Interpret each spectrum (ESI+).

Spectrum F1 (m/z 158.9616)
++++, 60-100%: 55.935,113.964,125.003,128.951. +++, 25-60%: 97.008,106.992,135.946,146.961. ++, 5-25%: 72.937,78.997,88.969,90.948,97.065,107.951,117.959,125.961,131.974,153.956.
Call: Reads as inorganic or metal-containing ion. Confidence 0.80. Observed at 2.0 min.

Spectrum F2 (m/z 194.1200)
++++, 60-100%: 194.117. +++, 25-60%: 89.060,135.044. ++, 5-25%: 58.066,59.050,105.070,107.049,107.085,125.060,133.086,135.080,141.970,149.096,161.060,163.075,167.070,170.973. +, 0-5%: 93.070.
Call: Likely formula C11H15NO2 ([M+H]+, ion C11H16NO2+). Confidence 0.83. Observed at 2.0 min.
Peaks: 58.066: C3H8N+; 59.050: C3H7O+; 93.070: C7H9+; 105.070: C8H9+; 107.049: C7H7O+; 107.085: C8H11+; 125.060: C7H9O2+; 135.044: C8H7O2+; 135.080: C9H11O+; 149.096: C10H13O+; 163.075: C10H11O2+; 194.117: precursor

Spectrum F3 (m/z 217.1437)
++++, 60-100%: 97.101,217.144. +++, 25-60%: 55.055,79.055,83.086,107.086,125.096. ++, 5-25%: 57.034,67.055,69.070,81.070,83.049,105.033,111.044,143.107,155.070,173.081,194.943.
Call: Tentatively the lipid MG 8:0;O (C11H22O5, [M+H-H2O]+). Confidence 0.78. Observed at 2.0 min.
Peaks: 55.055: C4H7+; 57.034: C3H5O+; 67.055: C5H7+; 69.070: C5H9+; 79.055: C6H7+; 81.070: C6H9+; 83.049: C5H7O+; 83.086: C6H11+; 97.101: C7H13+; 105.033: C7H5O+; 107.086: C8H11+; 111.044: C6H7O2+; 125.096: C8H13O+; 143.107: C8H15O2+; 155.070: C8H11O3+; 173.081: C8H13O4+; 217.144: precursor

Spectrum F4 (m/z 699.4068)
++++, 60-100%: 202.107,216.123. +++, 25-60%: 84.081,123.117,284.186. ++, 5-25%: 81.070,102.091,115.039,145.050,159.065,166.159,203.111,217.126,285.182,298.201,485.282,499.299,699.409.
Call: Ion formula probably C36H55N6O8+. This ion alone may not settle the call. Confidence 0.54. Observed at 2.0 min.
Peaks: 81.070: C6H9+; 84.081: C5H10N+; 102.091: C5H12NO+; 115.039: C5H7O3+; 123.117: C9H15+; 145.050: C6H9O4+; 159.065: C7H11O4+; 166.159: C11H20N+; 202.107: C9H16NO4+; 499.299: C25H43N2O8+; 699.409: precursor

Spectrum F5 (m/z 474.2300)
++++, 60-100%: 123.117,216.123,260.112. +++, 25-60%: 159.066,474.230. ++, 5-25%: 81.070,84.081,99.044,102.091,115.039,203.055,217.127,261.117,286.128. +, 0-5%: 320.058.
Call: Ion formula probably C22H36NO10+. Confidence 0.70. Observed at 2.0 min.
Peaks: 81.070: C6H9+; 84.081: C5H10N+; 99.044: C5H7O2+; 102.091: C5H12NO+; 115.039: C5H7O3+; 123.117: C9H15+; 159.066: C7H11O4+; 203.055: C8H11O6+; 216.123: C10H18NO4+; 260.112: C11H18NO6+; 286.128: C13H20NO6+; 474.230: precursor

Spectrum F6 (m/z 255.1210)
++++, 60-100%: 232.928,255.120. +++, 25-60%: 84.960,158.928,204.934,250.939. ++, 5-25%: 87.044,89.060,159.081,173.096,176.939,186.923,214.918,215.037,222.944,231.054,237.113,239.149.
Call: Reads as inorganic or metal-containing ion. Confidence 0.80. Observed at 2.0 min.

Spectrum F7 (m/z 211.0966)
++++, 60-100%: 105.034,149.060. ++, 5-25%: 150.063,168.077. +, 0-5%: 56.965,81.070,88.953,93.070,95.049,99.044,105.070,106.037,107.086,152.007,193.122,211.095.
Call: [M+H]+ of C11H14O4; a weak lead is 2-(2-Hydroxyethoxy)ethyl benzoate, O=C(OCCOCCO)c1ccccc1 or something close to it. Class: Benzene and substituted derivatives. Confidence 0.52. Observed at 2.1 min.
Chance of each structure for C11H14O4 [M+H]+: 0.43 2-(2-Hydroxyethoxy)ethyl benzoate, O=C(OCCOCCO)c1ccccc1; 0.57 none of these
Peaks: 105.034: C7H5O+; 149.060: C9H9O2+; 211.095: precursor

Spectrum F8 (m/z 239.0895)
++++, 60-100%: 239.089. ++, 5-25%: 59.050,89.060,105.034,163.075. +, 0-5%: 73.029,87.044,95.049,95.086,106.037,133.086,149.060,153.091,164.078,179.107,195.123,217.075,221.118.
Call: [M+Na]+ of C10H16O5; best candidate, uncertain: Lactone G (AA-DEG), O=C1CCCCC(=O)OCCOCCO1. This ion alone may not settle the call. Confidence 0.58. Observed at 2.1 min.
Peaks: 59.050: C3H7O+; 73.029: C3H5O2+; 87.044: C4H7O2+; 89.060: C4H9O2+; 95.049: C6H7O+; 95.086: C7H11+; 105.034: C7H5O+; 133.086: C6H13O3+; 149.060: C9H9O2+; 153.091: C9H13O2+; 163.075: C10H11O2+; 239.089: precursor

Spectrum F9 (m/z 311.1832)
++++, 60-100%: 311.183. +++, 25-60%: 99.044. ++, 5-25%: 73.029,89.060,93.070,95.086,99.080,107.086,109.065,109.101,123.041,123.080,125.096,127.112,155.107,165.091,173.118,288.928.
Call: Low-mass fragments fit 155.107 C9H15O2+, 127.112 C8H15O+, 109.101 C8H13+, 107.086 C8H11+, 95.086 C7H11+, 93.070 C7H9+, 89.060 C4H9O2+, 73.029 C3H5O2+. No formula scored well. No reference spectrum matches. Observed at 2.1 min.

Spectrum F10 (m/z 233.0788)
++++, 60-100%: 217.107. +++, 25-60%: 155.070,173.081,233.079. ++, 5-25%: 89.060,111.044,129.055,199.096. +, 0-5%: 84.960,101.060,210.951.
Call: The ion is C11H14NaO4+. This ion alone may not settle the call. Observed at 2.1 min.

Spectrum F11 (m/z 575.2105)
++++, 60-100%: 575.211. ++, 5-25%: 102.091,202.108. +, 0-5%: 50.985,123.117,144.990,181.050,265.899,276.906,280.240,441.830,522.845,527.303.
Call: The ion is C27H36NaO12+. A better scan would help confirm this. Observed at 2.1 min.

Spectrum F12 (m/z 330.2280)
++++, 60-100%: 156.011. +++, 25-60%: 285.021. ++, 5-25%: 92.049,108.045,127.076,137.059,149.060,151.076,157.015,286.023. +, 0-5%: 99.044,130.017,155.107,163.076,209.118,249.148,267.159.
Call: Ion formula probably C17H32NO5+. A better scan would help confirm this. Much of the strong signal is not assigned to this ion. Observed at 2.1 min.

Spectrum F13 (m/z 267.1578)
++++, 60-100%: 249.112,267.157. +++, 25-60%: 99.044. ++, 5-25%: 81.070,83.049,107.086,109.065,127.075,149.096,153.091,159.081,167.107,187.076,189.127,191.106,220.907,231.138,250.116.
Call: Low-mass fragments fit 107.086 C8H11+, 81.070 C6H9+. No formula scored well. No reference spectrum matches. Observed at 2.1 min.

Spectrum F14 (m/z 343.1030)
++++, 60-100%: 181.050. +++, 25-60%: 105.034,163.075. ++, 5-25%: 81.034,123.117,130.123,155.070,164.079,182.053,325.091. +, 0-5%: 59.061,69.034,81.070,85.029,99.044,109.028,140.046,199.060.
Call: [M+H-H2O]+ of C15H20O10; a weak lead is COc1cc(C(=O)OCC2OC(O)C(O)C(O)C2O)cc(OC)c1O or something close to it. Class: Tannins. Confidence 0.54. Observed at 2.1 min.
Chance of each structure: 0.54 COc1cc(C(=O)OCC2OC(O)C(O)C(O)C2O)cc(OC)c1O as [M+H-H2O]+; 0.09 Benzoic acid + 1O, 2MeO, O-Hex, COc1cc(C(=O)OC2OC(CO)C(O)C(O)C2O)cc(OC)c1O as [M+H-H2O]+; 0.03 COc1cc2cc(OC)c1OC1OC(COC2=O)C(O)C(O)C1O as [M+H]+; 0.34 none of these
Peaks: 81.034: C5H5O+; 85.029: C4H5O2+; 105.034: C7H5O+; 123.117: C9H15+; 155.070: C8H11O3+; 163.075: C10H11O2+; 181.050: C9H9O4+; 325.091: C15H17O8+

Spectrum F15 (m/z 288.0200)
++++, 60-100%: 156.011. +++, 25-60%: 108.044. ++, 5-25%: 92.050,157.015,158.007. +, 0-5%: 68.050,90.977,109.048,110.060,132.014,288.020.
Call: [M+H]+ of C10H10ClN3O3S; best candidate, uncertain: Cc1onc(NS(=O)(=O)c2ccc(N)cc2)c1Cl. Confidence 0.67. Observed at 2.1 min.
Chance of each structure for C10H10ClN3O3S [M+H]+: 0.67 Cc1onc(NS(=O)(=O)c2ccc(N)cc2)c1Cl; 0.33 none of these
Peaks: 68.050: C4H6N+; 92.050: C6H6N+; 108.044: C6H6NO+; 156.011: C6H6NO2S+; 288.020: precursor

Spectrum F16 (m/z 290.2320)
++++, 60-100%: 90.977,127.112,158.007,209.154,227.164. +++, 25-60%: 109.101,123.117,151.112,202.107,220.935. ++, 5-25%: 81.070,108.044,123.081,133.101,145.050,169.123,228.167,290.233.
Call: Ion formula probably C15H32NO4+. A better scan would help confirm this. Confidence 0.89. Observed at 2.2 min.
Peaks: 81.070: C6H9+; 109.101: C8H13+; 123.081: C8H11O+; 123.117: C9H15+; 127.112: C8H15O+; 133.101: C10H13+; 145.050: C6H9O4+; 151.112: C10H15O+; 209.154: C13H21O2+; 227.164: C13H23O3+; 290.233: precursor

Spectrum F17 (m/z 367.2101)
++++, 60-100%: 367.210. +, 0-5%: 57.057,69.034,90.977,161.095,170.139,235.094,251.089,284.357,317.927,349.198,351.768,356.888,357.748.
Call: Ion formula probably C18H32NaO6+. A better scan would help confirm this. Observed at 2.2 min.

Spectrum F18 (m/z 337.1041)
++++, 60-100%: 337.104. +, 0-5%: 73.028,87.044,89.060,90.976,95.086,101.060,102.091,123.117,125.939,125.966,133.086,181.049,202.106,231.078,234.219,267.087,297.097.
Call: Low-mass fragments fit 123.117 C9H15+, 95.086 C7H11+, 89.060 C4H9O2+, 87.044 C4H7O2+, 73.028 C3H5O2+. Ranked ion formulas (unconfirmed): C15H17N2O7+ (score 0.11, explains 76%). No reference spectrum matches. Observed at 2.2 min.

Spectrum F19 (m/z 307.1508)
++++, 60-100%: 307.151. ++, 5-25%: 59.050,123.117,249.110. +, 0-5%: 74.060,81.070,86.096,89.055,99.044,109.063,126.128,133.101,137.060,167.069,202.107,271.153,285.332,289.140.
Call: Mass differences fit H2O to 289.140. Low-mass fragments fit 133.101 C10H13+, 123.117 C9H15+, 86.096 C5H12N+, 81.070 C6H9+, 74.060 C3H8NO+, 59.050 C3H7O+. Ranked ion formulas (unconfirmed): C13H27N2O2S2+ (score 0.20, explains 71%). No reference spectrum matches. Observed at 2.2 min.

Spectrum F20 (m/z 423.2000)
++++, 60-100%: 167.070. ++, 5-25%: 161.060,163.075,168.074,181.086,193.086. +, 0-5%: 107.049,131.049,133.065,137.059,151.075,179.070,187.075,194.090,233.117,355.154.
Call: [M+H]+ of C22H30O8; best candidate, uncertain: 5,5'-Dimethoxysecoisolariciresinol, COc1cc(CC(CO)C(CO)Cc2cc(OC)c(O)c(OC)c2)cc(OC)c1O. Confidence 0.56. Observed at 2.2 min.
Chance of each structure for C22H30O8 [M+H]+: 0.56 5,5'-Dimethoxysecoisolariciresinol, COc1cc(CC(CO)C(CO)Cc2cc(OC)c(O)c(OC)c2)cc(OC)c1O; 0.04 COc1cc(CC(O)C(O)CC(O)CCc2cc(OC)c(O)c(OC)c2)ccc1O; 0.40 none of these
Peaks: 107.049: C7H7O+; 131.049: C9H7O+; 151.075: C9H11O2+; 161.060: C10H9O2+; 163.075: C10H11O2+; 167.070: C9H11O3+; 181.086: C10H13O3+; 193.086: C11H13O3+

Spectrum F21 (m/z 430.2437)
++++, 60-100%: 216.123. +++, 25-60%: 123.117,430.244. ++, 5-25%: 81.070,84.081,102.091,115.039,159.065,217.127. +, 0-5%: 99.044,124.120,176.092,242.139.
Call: [M+H]+ of C21H35NO8, probably COC(=O)CCC(=O)OCCN1C(C)(C)CC(OC(=O)CCC(=O)OC)CC1(C)C. Class: Carboxylic acids and derivatives. Confidence 0.78. Observed at 2.2 min.
Chance of each structure for C21H35NO8 [M+H]+: 0.78 COC(=O)CCC(=O)OCCN1C(C)(C)CC(OC(=O)CCC(=O)OC)CC1(C)C; 0.22 none of these
Peaks: 81.070: C6H9+; 84.081: C5H10N+ tetrahydropyridinium (piperidine type); 99.044: C5H7O2+; 102.091: C5H12NO+; 115.039: C5H7O3+; 123.117: C9H15+; 159.065: C7H11O4+; 176.092: C7H14NO4+; 216.123: C10H18NO4+; 242.139: C12H20NO4+; 430.244: precursor

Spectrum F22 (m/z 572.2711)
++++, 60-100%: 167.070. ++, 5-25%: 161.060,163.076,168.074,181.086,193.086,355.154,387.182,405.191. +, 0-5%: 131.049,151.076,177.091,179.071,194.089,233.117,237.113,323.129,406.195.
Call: [M+NH4]+ of C27H38O12; a weak lead is Ssioriside, COc1cc(CC(CO)C(COC2OCC(O)C(O)C2O)Cc2cc(OC)c(O)c(OC)c2)cc(OC)c1O or something close to it. Class: Lignan glycosides. Confidence 0.69. Observed at 2.2 min.
Chance of each structure for C27H38O12 [M+NH4]+: 0.69 Ssioriside, COc1cc(CC(CO)C(COC2OCC(O)C(O)C2O)Cc2cc(OC)c(O)c(OC)c2)cc(OC)c1O; 0.31 none of these
Peaks: 161.060: C10H9O2+; 163.076: C10H11O2+; 167.070: C9H11O3+; 179.071: C10H11O3+; 181.086: C10H13O3+; 193.086: C11H13O3+; 233.117: C14H17O3+; 237.113: C13H17O4+; 405.191: C22H29O7+

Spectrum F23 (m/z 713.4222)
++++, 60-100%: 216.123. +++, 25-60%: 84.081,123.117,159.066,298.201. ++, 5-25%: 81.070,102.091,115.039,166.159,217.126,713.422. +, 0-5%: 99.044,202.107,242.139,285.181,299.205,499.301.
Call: Ion formula probably C36H61N2O12+. Confidence 0.67. Observed at 2.2 min.
Peaks: 81.070: C6H9+; 84.081: C5H10N+; 102.091: C5H12NO+; 115.039: C5H7O3+; 123.117: C9H15+; 159.066: C7H11O4+; 166.159: C11H20N+; 216.123: C10H18NO4+; 298.201: C16H28NO4+; 713.422: precursor

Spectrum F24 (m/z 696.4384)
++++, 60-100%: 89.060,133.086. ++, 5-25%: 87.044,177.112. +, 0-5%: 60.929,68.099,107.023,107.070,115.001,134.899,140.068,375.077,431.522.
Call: [M+NH4]+ of C30H62O16, probably HO-PEG15-OH, OCCOCCOCCOCCOCCOCCOCCOCCOCCOCCOCCOCCOCCOCCOCCO. Class: Organooxygen compounds. Confidence 0.88. Observed at 2.2 min.
Chance of each structure for C30H62O16 [M+NH4]+: 0.88 HO-PEG15-OH, OCCOCCOCCOCCOCCOCCOCCOCCOCCOCCOCCOCCOCCOCCOCCO; 0.12 none of these
Peaks: 87.044: C4H7O2+; 89.060: C4H9O2+; 133.086: C6H13O3+; 177.112: C8H17O4+

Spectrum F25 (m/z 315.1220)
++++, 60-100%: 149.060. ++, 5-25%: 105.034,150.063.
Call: [M+H]+ of C18H18O5, probably Diethylene glycol dibenzoate, O=C(OCCOCCOC(=O)c1ccccc1)c1ccccc1. Confidence 0.84. Observed at 2.2 min.
Chance of each structure for C18H18O5 [M+H]+: 0.84 Diethylene glycol dibenzoate, O=C(OCCOCCOC(=O)c1ccccc1)c1ccccc1; 0.16 none of these
Peaks: 105.034: C7H5O+ benzoyl; 149.060: C9H9O2+

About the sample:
MS platform: Q Exactive
Run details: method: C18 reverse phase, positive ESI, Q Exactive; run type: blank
